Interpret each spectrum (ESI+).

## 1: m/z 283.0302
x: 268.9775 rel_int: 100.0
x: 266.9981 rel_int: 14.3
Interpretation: Reads as inorganic or metal-containing ion. Elutes at 1025 s.

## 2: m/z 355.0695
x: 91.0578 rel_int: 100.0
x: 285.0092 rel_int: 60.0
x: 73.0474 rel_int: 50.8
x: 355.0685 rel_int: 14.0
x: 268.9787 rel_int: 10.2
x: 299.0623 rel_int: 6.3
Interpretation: Reads as siloxane background ion. Elutes at 1026 s.

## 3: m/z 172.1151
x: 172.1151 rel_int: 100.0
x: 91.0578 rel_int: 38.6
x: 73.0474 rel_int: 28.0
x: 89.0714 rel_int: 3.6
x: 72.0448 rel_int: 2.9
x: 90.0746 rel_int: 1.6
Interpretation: No formula scored well. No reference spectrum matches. Elutes at 1026 s.

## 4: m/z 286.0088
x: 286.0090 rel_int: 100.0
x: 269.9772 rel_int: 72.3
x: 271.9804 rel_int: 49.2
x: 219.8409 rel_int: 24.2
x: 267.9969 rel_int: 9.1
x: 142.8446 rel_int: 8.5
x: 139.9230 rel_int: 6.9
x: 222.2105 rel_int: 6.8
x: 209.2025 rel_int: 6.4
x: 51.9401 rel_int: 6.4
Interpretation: Reads as inorganic or metal-containing ion. Elutes at 1026 s.

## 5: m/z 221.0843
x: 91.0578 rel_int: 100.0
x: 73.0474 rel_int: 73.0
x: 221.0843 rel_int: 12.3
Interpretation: Reads as metal adduct ion. Elutes at 1028 s.

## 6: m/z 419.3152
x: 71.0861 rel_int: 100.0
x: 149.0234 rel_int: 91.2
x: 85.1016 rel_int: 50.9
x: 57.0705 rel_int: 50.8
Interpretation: Candidate ion formulas, none certain: C26H43O4+ (score 0.89, explains 90%). If C26H43O4+: fragment formulas: 149.0234 C8H5O3+, 85.1016 C6H13+, 71.0861 C5H11+, 57.0705 C4H9+. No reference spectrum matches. Elutes at 1029 s.

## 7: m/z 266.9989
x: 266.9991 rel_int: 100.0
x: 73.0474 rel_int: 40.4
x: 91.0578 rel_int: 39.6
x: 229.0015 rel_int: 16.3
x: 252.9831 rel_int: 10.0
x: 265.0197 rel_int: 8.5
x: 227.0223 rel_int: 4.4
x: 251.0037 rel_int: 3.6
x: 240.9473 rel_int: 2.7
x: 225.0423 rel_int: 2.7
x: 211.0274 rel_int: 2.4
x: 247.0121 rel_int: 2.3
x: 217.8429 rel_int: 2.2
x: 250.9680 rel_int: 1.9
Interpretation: Reads as metal adduct ion. Elutes at 1029 s.

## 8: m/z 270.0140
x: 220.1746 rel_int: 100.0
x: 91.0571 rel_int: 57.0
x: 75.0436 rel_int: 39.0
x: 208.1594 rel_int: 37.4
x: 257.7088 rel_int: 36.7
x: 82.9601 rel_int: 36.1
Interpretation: Reads as siloxane background ion. This scan alone may not settle the call. Elutes at 1029 s.

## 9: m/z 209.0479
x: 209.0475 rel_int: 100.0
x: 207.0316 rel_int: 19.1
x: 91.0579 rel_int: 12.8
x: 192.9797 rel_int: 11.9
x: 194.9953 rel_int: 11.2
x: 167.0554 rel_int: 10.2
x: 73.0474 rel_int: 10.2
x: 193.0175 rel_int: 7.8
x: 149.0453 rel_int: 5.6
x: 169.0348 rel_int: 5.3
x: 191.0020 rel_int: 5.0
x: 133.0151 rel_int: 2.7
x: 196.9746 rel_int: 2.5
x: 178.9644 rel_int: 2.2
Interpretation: Reads as siloxane background ion. Elutes at 1030 s.

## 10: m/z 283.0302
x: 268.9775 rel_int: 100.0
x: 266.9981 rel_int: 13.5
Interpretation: Reads as inorganic or metal-containing ion. Elutes at 1030 s.

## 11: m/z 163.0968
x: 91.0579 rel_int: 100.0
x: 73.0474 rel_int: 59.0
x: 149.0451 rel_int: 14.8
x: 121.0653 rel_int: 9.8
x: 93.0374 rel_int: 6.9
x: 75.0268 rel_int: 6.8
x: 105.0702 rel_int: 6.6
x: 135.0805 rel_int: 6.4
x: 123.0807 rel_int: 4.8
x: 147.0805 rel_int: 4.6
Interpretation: No formula scored well. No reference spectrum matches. Elutes at 1031 s.

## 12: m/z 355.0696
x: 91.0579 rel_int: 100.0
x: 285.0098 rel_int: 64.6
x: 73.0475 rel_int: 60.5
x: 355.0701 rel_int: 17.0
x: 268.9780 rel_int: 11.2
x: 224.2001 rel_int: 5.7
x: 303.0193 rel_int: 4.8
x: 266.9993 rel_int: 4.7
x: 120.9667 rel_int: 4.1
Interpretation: Reads as siloxane background ion. Elutes at 1031 s.

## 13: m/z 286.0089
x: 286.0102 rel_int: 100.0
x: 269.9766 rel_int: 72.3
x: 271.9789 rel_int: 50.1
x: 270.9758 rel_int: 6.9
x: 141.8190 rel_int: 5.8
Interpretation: Reads as inorganic or metal-containing ion. This scan alone may not settle the call. Elutes at 1031 s.

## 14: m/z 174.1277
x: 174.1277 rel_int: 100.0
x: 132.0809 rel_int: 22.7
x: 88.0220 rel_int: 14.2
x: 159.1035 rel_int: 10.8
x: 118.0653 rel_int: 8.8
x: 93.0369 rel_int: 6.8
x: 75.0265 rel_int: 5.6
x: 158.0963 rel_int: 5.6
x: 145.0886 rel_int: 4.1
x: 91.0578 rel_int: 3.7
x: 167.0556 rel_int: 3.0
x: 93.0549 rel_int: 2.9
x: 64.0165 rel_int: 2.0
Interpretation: Composition C12H16N+; not identified further. This scan alone may not settle the call. Elutes at 1031 s.

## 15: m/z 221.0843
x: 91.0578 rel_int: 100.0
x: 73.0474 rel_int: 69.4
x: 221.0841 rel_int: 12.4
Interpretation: Reads as metal adduct ion. Elutes at 1034 s.

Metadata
Organism: Pleurocapsa sp. PCC 7327
Mass spectrometer: Q Exactive HF
Study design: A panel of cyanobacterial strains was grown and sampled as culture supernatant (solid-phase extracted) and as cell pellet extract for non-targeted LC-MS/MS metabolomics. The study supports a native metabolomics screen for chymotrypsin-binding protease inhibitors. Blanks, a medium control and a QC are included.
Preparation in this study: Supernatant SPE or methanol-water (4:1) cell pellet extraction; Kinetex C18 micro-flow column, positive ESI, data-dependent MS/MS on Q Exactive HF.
Sample metadata: method: C18 reverse phase, positive ESI, Q Exactive HF; material: culture supernatant (SPE); extract: solid-phase extraction of supernatant
Dataset: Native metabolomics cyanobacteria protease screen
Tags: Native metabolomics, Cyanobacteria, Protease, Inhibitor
